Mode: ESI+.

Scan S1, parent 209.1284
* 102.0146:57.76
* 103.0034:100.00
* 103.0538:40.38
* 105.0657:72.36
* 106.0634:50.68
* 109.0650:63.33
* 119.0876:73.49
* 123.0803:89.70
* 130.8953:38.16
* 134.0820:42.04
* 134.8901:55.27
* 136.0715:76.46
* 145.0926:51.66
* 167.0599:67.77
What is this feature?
Best ion formula, uncertain: C11H17N2O2+. Some main peaks are unassigned, so the spectrum may be mixed. Retention time: 20.8 min.

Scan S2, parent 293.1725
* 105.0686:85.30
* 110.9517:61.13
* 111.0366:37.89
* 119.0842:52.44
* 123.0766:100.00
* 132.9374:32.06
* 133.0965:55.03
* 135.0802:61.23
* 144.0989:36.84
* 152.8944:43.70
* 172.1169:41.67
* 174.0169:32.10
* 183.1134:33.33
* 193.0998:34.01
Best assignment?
By mass alone: 133.0965 C5H13N2O2+. No confident formula. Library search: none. Retention time: 20.9 min.

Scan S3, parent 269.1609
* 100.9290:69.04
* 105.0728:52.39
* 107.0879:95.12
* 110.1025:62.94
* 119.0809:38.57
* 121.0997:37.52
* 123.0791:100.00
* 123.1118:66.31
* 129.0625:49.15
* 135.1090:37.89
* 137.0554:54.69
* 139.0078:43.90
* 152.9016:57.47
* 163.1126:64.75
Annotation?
By mass alone: 119.0809 C4H11N2O2+. No confident formula. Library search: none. Retention time: 21.0 min.

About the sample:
Listed for the study as a whole: rat, mouse
Mass spectrometer: 6530 QTOF/MS
Preparation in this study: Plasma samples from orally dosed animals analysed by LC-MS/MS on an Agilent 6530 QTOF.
Material: plasma
Time: 4 h
Title: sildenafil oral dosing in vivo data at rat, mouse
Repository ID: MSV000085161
